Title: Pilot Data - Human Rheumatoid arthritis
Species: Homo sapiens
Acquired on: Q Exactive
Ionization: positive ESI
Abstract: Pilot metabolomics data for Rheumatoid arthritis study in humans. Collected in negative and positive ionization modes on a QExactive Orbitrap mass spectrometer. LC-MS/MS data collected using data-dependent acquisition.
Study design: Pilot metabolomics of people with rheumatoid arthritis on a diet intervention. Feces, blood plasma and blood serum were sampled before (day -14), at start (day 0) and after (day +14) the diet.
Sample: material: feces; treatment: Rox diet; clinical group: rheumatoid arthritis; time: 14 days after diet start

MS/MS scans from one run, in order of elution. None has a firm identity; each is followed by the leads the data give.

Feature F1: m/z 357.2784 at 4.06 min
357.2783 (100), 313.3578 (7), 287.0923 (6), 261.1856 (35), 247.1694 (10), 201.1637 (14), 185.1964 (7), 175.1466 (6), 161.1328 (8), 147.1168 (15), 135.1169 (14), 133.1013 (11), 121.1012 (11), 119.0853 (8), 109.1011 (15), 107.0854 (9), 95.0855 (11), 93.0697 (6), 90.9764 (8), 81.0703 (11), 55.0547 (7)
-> Composition C24H37O2+; not identified further. (p = 1.00).
Ranked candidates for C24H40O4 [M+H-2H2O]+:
Isodeoxycholic acid, CC(CCC(=O)O)C1CCC2C3C(O)CC4CCCCC4(C)C3CC(O)C12C 0.24
Deoxycholic acid, CC(CCC(=O)O)C1CCC2C3CCC4CC(O)CCC4(C)C3CC(O)C12C 0.05
CC(CCC(=O)O)C1CC(O)C2C3CCC4CC(O)CCC4(C)C3CCC12C 0.04
not listed 0.67
Assigned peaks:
55.0547 C4H7+
81.0703 C6H9+
93.0697 C7H9+
95.0855 C7H11+
107.0854 C8H11+
109.1011 C8H13+
119.0853 C9H11+
121.1012 C9H13+
133.1013 C10H13+
135.1169 C10H15+
147.1168 C11H15+
161.1328 C12H17+
201.1637 C15H21+
247.1694 C16H23O2+
261.1856 C17H25O2+
357.2783 C24H37O2+ (precursor)

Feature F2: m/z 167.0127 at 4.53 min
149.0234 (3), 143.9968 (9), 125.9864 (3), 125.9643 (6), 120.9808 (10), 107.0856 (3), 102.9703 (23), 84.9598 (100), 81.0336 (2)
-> Likely inorganic or metal-containing ion. (p = 0.80)

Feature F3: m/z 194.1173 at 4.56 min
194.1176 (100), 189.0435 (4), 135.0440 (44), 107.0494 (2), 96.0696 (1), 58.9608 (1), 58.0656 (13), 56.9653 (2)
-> [M]+ of C11H16NO2; best candidate, uncertain: (4-carboxyphenyl)methyl-trimethylazanium, C[N+](C)(C)Cc1ccc(C(=O)O)cc1. (p = 0.57).
Ranked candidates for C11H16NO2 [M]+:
(4-carboxyphenyl)methyl-trimethylazanium, C[N+](C)(C)Cc1ccc(C(=O)O)cc1 0.57
(3-carboxyphenyl)methyl-trimethylazanium, C[N+](C)(C)Cc1cccc(C(=O)O)c1 0.06
not listed 0.37
Assigned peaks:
58.0656 C3H8N+
135.0440 C8H7O2+
194.1176 C11H16NO2+ (precursor)

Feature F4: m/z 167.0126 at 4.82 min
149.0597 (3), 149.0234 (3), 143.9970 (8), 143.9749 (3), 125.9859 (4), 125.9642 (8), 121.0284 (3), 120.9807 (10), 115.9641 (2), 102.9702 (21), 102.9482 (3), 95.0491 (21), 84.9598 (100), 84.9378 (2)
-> Likely inorganic or metal-containing ion. (p = 0.80)

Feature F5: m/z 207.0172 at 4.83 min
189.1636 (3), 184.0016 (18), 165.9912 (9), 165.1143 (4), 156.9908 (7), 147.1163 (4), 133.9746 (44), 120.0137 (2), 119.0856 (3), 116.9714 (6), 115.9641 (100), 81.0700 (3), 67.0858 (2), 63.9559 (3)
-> Likely inorganic or metal-containing ion. A better scan would help confirm this. (p = 0.78)

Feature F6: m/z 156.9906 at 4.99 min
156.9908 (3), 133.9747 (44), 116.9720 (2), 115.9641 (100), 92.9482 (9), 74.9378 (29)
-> Likely inorganic or metal-containing ion. (p = 0.80)

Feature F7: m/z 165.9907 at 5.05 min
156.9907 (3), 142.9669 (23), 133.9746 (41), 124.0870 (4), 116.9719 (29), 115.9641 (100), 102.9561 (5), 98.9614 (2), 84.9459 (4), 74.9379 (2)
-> Likely inorganic or metal-containing ion. (p = 0.80)

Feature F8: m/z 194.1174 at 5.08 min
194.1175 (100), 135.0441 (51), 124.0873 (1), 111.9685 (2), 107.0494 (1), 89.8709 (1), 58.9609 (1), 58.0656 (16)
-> [M]+ of C11H16NO2; best candidate, uncertain: (4-carboxyphenyl)methyl-trimethylazanium, C[N+](C)(C)Cc1ccc(C(=O)O)cc1. (p = 0.58).
Ranked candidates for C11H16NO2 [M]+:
(4-carboxyphenyl)methyl-trimethylazanium, C[N+](C)(C)Cc1ccc(C(=O)O)cc1 0.58
(3-carboxyphenyl)methyl-trimethylazanium, C[N+](C)(C)Cc1cccc(C(=O)O)c1 0.06
not listed 0.36
Assigned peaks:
58.0656 C3H8N+
135.0441 C8H7O2+
194.1175 C11H16NO2+ (precursor)

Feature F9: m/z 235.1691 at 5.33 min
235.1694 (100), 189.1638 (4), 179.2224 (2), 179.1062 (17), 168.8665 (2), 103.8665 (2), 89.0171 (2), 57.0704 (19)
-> Tentatively 3,5-Ditert-butyl-4-hydroxybenzaldehyde, CC(C)(C)c1cc(C=O)cc(C(C)(C)C)c1O or a related isomer (C15H22O2, [M+H]+). (p = 0.61).
Ranked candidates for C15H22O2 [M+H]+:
3,5-Ditert-butyl-4-hydroxybenzaldehyde, CC(C)(C)c1cc(C=O)cc(C(C)(C)C)c1O 0.48
3,5-Di-tert-butylsalicylaldehyde, CC(C)(C)c1cc(C=O)c(O)c(C(C)(C)C)c1 0.08
not listed 0.44
Assigned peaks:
57.0704 C4H9+
179.1062 C11H15O2+
189.1638 C14H21+
235.1694 C15H23O2+ (precursor)

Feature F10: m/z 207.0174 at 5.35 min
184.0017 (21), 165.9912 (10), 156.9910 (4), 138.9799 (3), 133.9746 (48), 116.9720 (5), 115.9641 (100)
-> Likely inorganic or metal-containing ion. A better scan would help confirm this. (p = 0.78)

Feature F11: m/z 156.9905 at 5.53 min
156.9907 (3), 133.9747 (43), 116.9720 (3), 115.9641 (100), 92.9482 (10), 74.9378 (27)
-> Likely inorganic or metal-containing ion. (p = 0.80)

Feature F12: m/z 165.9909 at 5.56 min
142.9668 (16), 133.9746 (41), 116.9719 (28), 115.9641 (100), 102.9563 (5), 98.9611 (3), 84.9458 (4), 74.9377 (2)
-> Likely inorganic or metal-containing ion. (p = 0.80)

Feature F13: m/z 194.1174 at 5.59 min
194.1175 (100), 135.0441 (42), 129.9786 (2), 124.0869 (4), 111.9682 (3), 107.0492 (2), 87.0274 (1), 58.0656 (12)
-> [M]+ of C11H16NO2; best candidate, uncertain: (4-carboxyphenyl)methyl-trimethylazanium, C[N+](C)(C)Cc1ccc(C(=O)O)cc1. (p = 0.58).
Ranked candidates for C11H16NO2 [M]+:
(4-carboxyphenyl)methyl-trimethylazanium, C[N+](C)(C)Cc1ccc(C(=O)O)cc1 0.58
(3-carboxyphenyl)methyl-trimethylazanium, C[N+](C)(C)Cc1cccc(C(=O)O)c1 0.06
not listed 0.36
Assigned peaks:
58.0656 C3H8N+
107.0492 C7H7O+
135.0441 C8H7O2+
194.1175 C11H16NO2+ (precursor)

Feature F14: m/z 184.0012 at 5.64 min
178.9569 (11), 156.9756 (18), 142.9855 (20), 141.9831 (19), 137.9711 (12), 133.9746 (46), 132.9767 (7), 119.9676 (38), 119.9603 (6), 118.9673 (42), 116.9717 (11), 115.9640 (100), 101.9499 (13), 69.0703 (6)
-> Likely inorganic or metal-containing ion. (p = 0.80)

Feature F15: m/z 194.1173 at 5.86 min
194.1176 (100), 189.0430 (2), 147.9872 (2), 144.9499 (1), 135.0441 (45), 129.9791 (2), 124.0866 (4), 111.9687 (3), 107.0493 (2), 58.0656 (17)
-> [M]+ of C11H16NO2; best candidate, uncertain: (4-carboxyphenyl)methyl-trimethylazanium, C[N+](C)(C)Cc1ccc(C(=O)O)cc1. (p = 0.58).
Ranked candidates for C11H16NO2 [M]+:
(4-carboxyphenyl)methyl-trimethylazanium, C[N+](C)(C)Cc1ccc(C(=O)O)cc1 0.58
(3-carboxyphenyl)methyl-trimethylazanium, C[N+](C)(C)Cc1cccc(C(=O)O)c1 0.06
not listed 0.36
Assigned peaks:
58.0656 C3H8N+
107.0493 C7H7O+
135.0441 C8H7O2+
194.1176 C11H16NO2+ (precursor)

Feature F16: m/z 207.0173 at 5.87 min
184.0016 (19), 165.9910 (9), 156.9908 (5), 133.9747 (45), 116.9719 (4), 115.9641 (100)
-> Likely inorganic or metal-containing ion. A better scan would help confirm this. (p = 0.76)

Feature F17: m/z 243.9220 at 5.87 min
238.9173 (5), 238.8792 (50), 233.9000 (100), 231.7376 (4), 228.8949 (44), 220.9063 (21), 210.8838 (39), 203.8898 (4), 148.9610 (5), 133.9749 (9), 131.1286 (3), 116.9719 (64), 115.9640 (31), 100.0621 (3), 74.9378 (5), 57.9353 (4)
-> Likely inorganic or metal-containing ion. (p = 0.80)

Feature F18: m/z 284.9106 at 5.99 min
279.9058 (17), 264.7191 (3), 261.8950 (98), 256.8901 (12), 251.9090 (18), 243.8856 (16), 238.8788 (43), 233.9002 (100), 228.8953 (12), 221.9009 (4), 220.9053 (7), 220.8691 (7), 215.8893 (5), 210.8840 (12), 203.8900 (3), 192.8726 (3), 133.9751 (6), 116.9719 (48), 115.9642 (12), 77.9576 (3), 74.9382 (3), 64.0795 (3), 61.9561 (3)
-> Likely inorganic or metal-containing ion. (p = 0.80)

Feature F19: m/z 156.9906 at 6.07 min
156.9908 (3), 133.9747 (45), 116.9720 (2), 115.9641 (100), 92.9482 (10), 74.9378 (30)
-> Likely inorganic or metal-containing ion. (p = 0.80)
